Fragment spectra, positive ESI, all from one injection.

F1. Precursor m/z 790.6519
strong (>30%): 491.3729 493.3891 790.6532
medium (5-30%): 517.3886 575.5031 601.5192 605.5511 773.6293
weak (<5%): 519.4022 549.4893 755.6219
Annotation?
Best ion formula, uncertain: C48H88NO7+. It comes off at 487 s.
Peak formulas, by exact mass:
491.3729: C30H51O5+
493.3891: C30H53O5+
517.3886: C32H53O5+
519.4022: C32H55O5+
549.4893: C35H65O4+
575.5031: C37H67O4+
601.5192: C39H69O4+
605.5511: C39H73O4+
755.6219: C48H83O6+ (H2O + NH3 lost)
773.6293: C48H85O7+ (NH3 lost)
790.6532: C48H88NO7+ precursor

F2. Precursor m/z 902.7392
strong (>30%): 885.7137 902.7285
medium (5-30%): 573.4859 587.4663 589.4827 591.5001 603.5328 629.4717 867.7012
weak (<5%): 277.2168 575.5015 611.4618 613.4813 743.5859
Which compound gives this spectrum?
Best ion formula, uncertain: C55H100NO8+. It comes off at 486 s.
Peak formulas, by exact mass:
277.2168: C18H29O2+
573.4859: C37H65O4+
575.5015: C37H67O4+
587.4663: C37H63O5+
589.4827: C37H65O5+
591.5001: C37H67O5+
603.5328: C39H71O4+
613.4813: C39H65O5+
743.5859: C46H79O7+
867.7012: C55H95O7+ (H2O + NH3 lost)
885.7137: C55H97O8+ (NH3 lost)

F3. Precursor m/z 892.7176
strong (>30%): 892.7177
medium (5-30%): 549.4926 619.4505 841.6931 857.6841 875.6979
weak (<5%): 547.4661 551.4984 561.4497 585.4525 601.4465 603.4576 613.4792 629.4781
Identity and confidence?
Mass differences fit NH3 to 875.6979, H2O + NH3 to 857.6841. It comes off at 481 s.

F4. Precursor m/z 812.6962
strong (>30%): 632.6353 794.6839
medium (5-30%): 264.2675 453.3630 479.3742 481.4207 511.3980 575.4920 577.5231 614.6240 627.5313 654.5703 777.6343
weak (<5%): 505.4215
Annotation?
C48H94NO8+; most likely C48H93NO8 as [M+H]+. No structure assigned. Estimated probability 0.99. It comes off at 499 s.
Peak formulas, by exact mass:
264.2675: C18H34N+
511.3980: C30H55O6+
575.4920: C33H67O7+
577.5231: C37H69O4+
614.6240: C42H80NO+
632.6353: C42H82NO2+
654.5703: C39H76NO6+
794.6839: C48H92NO7+ (H2O lost)

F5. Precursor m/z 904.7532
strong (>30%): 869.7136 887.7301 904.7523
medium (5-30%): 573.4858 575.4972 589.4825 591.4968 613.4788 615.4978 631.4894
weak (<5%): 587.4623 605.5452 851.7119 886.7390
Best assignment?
Best ion formula, uncertain: C55H102NO8+. It comes off at 493 s.
Peak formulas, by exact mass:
573.4858: C37H65O4+
589.4825: C37H65O5+
591.4968: C37H67O5+
615.4978: C39H67O5+
631.4894: C39H67O6+
851.7119: C55H95O6+ (2 H2O + NH3 lost)
887.7301: C55H99O8+ (NH3 lost)
904.7523: C55H102NO8+ precursor

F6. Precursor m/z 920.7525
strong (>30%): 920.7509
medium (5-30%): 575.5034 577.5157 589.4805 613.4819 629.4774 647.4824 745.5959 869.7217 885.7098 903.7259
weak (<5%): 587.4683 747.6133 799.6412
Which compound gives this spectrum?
Best ion formula, uncertain: C55H102NO9+. Estimated probability 0.78. It comes off at 501 s.
Peak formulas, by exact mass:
575.5034: C37H67O4+
577.5157: C37H69O4+
587.4683: C37H63O5+
589.4805: C37H65O5+
745.5959: C46H81O7+
747.6133: C46H83O7+
903.7259: C55H99O9+ (NH3 lost)
920.7509: C55H102NO9+ precursor

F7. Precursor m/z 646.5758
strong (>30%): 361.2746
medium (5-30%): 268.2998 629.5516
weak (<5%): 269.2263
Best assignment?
Best ion formula, uncertain: C41H76NO4+. It comes off at 503 s.
Peak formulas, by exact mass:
268.2998: C18H38N+
269.2263: C20H29+
361.2746: C23H37O3+
629.5516: C41H73O4+ (NH3 lost)

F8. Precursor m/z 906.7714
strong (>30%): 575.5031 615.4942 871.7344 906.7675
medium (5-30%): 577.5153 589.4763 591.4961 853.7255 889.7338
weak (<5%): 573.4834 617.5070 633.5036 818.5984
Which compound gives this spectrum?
Mass differences fit H2O + NH3 to 871.7344. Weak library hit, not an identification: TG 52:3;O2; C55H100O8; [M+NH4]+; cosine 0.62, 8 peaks. It comes off at 494 s.

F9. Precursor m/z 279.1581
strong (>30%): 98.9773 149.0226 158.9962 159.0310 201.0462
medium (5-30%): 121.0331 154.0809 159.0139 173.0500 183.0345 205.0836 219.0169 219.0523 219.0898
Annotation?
Reads as calcium adduct ion (CaC10H27N2O4+). Estimated probability 0.73. It comes off at 494 s.

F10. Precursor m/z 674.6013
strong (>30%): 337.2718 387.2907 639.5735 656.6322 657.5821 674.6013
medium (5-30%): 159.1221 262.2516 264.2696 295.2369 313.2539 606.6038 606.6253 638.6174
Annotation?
C43H80NO4+; most likely C43H76O4 as [M+NH4]+. No structure assigned. Class: Glycerolipids. Estimated probability 0.95. It comes off at 510 s.
Peak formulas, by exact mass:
262.2516: C18H32N+
264.2696: C18H34N+
313.2539: C22H33O+
337.2718: C21H37O3+
639.5735: C43H75O3+ (H2O + NH3 lost)
657.5821: C43H77O4+ (NH3 lost)
674.6013: C43H80NO4+ precursor

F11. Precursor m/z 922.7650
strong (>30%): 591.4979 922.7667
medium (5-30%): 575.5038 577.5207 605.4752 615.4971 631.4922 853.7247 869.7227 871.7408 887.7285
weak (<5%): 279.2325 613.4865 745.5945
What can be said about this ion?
C55H104NO9+; most likely C55H100O9 as [M+NH4]+. No structure assigned. Estimated probability 0.77. It comes off at 486 s.
Peak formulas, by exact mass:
279.2325: C18H31O2+
575.5038: C37H67O4+
577.5207: C37H69O4+
591.4979: C37H67O5+
605.4752: C37H65O6+
869.7227: C55H97O7+ (2 H2O + NH3 lost)
887.7285: C55H99O8+ (H2O + NH3 lost)
922.7667: C55H104NO9+ precursor

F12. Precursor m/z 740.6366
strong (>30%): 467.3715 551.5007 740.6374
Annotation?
Best ion formula, uncertain: C44H86NO7+. It comes off at 493 s.
Peak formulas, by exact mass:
467.3715: C28H51O5+
551.5007: C35H67O4+
740.6374: C44H86NO7+ precursor

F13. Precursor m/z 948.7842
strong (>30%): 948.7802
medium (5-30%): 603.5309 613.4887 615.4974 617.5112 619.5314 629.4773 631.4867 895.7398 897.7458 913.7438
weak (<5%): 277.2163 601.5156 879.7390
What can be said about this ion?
Best ion formula, uncertain: C57H106NO9+. Estimated probability 0.53. It comes off at 499 s.
Peak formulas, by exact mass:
277.2163: C18H29O2+
601.5156: C39H69O4+
603.5309: C39H71O4+
615.4974: C39H67O5+
617.5112: C39H69O5+
619.5314: C39H71O5+
895.7398: C57H99O7+ (2 H2O + NH3 lost)
897.7458: C56H99NO7+•
913.7438: C57H101O8+ (H2O + NH3 lost)
948.7802: C57H106NO9+ precursor

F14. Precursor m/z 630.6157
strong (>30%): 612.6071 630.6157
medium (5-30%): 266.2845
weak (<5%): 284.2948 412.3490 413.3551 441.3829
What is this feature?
[M+H]+ of C42H79NO2; probably N-(3-hydroxyoctadec-4-en-2-yl)tetracosa-2,4-dienamide, CCCCCCCCCCCCCC=CC(O)C(C)NC(=O)C=CC=CCCCCCCCCCCCCCCCCCCC or a near isomer. Estimated probability 0.72. It comes off at 487 s.
Ranked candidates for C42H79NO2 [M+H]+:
72% N-(3-hydroxyoctadec-4-en-2-yl)tetracosa-2,4-dienamide, CCCCCCCCCCCCCC=CC(O)C(C)NC(=O)C=CC=CCCCCCCCCCCCCCCCCCCC
28% not listed
Peak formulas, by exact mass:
266.2845: C18H36N+
284.2948: C18H38NO+
612.6071: C42H78NO+ (H2O lost)
630.6157: C42H80NO2+ precursor

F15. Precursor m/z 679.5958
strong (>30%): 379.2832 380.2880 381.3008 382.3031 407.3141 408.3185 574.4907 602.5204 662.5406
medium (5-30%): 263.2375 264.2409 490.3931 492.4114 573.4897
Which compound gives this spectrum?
Best ion formula, uncertain: C41H79N2O5+. Another ion of the same compound would help confirm this. It comes off at 480 s.

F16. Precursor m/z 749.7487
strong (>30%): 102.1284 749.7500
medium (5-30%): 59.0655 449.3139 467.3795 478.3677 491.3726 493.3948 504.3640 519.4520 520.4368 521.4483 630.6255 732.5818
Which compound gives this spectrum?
Low-mass fragments fit 102.1284 C6H16N+. It comes off at 506 s.

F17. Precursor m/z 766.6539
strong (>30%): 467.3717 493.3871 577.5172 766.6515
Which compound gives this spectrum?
Best ion formula, uncertain: C46H88NO7+. It comes off at 500 s.
Peak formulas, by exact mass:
467.3717: C28H51O5+
493.3871: C30H53O5+
577.5172: C37H69O4+
766.6515: C46H88NO7+ precursor

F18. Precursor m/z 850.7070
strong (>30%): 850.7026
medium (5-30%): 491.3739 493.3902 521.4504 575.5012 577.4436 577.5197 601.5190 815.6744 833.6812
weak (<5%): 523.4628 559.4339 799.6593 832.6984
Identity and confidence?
Mass differences fit NH3 to 833.6812, H2O to 832.6984, H2O + NH3 to 815.6744. It comes off at 489 s.

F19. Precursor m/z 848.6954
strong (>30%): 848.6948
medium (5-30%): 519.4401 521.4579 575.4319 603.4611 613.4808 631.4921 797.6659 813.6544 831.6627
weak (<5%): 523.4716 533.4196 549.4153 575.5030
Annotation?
Best ion formula, uncertain: C51H94NO8+. Estimated probability 0.70. It comes off at 488 s.
Peak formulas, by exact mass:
519.4401: C33H59O4+
521.4579: C33H61O4+
523.4716: C33H63O4+
533.4196: C33H57O5+
549.4153: C33H57O6+
575.4319: C35H59O6+
575.5030: C37H67O4+
603.4611: C37H63O6+
631.4921: C39H67O6+
813.6544: C51H89O7+ (H2O + NH3 lost)
848.6948: C51H94NO8+ precursor

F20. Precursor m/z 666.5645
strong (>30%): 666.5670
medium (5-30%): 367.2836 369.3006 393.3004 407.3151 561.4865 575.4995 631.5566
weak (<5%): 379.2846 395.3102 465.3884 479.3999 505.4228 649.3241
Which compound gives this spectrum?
Best ion formula, uncertain: C40H76NO6+. Estimated probability 0.82. It comes off at 493 s.
Peak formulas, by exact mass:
367.2836: C22H39O4+
369.3006: C22H41O4+
379.2846: C23H39O4+
393.3004: C24H41O4+
407.3151: C25H43O4+
505.4228: C32H57O4+
561.4865: C36H65O4+
575.4995: C37H67O4+ (C3H9NO2 lost)
631.5566: C40H73NO4+•
666.5670: C40H76NO6+ precursor

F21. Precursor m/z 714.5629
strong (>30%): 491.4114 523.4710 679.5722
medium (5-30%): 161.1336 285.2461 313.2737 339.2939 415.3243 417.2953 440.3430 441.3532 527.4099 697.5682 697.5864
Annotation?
Best ion formula, uncertain: C44H76NO6+. It comes off at 485 s.
Peak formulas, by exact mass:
161.1336: C12H17+
285.2461: C20H31N+•
313.2737: C19H37O3+
339.2939: C24H37N+•
491.4114: C31H55O4+
523.4710: C33H63O4+
527.4099: C34H55O4+
697.5682: C44H75NO5+•

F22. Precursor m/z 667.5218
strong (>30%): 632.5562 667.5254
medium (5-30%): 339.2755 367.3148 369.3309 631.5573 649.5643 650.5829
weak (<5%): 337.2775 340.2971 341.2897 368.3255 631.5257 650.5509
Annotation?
Composition C41H72NaO5+; not identified further. Another ion of the same compound would help confirm this. It comes off at 482 s.

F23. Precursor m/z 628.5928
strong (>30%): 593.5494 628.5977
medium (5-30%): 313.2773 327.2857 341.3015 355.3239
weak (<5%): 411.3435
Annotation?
Best ion formula, uncertain: C40H79NNaO2+. Another ion of the same compound would help confirm this. It comes off at 512 s.

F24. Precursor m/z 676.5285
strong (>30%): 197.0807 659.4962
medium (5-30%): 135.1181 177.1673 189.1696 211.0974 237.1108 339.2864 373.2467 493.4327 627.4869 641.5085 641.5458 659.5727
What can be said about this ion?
Low-mass fragments fit 135.1181 C10H15+. It comes off at 480 s.

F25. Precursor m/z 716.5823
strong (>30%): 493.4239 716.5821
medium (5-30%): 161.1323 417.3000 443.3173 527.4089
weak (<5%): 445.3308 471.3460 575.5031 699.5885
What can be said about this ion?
Best ion formula, uncertain: C44H78NO6+. It comes off at 504 s.
Peak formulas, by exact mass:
161.1323: C12H17+
417.3000: C26H41O4+
443.3173: C28H43O4+
445.3308: C28H45O4+
471.3460: C30H47O4+
493.4239: C31H57O4+
527.4089: C34H55O4+
575.5031: C37H67O4+
716.5821: C44H78NO6+ precursor

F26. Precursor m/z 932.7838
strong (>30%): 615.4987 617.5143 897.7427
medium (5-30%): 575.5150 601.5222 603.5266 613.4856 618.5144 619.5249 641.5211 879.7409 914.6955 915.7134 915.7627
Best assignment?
Best ion formula, uncertain: C57H104NO8+. What was isolated is the M+2 isotope of that ion. Estimated probability 0.60. It comes off at 490 s.

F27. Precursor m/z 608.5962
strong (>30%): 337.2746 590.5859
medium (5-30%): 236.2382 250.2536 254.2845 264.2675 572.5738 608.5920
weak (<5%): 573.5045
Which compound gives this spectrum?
Composition C39H78NO3+; not identified further. Class: Sphingolipids. Estimated probability 0.99. It comes off at 489 s.
Peak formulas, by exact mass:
236.2382: C16H30N+
250.2536: C17H32N+
254.2845: C17H36N+
264.2675: C18H34N+
572.5738: C39H74NO+ (2 H2O lost)
590.5859: C39H76NO2+ (H2O lost)
608.5920: C39H78NO3+ precursor

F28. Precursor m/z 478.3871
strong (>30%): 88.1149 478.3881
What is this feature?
Best ion formula, uncertain: C29H52NO4+. A better scan would help confirm this. It comes off at 492 s.

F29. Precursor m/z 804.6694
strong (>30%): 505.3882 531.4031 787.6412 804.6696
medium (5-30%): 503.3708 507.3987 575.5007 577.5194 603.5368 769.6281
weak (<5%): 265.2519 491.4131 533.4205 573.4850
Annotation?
Best ion formula, uncertain: C49H90NO7+. It comes off at 501 s.
Peak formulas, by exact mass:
265.2519: C18H33O+
491.4131: C31H55O4+
503.3708: C31H51O5+
505.3882: C31H53O5+
531.4031: C33H55O5+
533.4205: C33H57O5+
573.4850: C37H65O4+
575.5007: C37H67O4+
577.5194: C37H69O4+
603.5368: C39H71O4+
787.6412: C49H87O7+ (NH3 lost)
804.6696: C49H90NO7+ precursor

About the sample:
Organism or sample type: Homo sapiens
Run details: treatment: vehicle control (untreated); method: positive ion mode; material: white adipose tissue
Data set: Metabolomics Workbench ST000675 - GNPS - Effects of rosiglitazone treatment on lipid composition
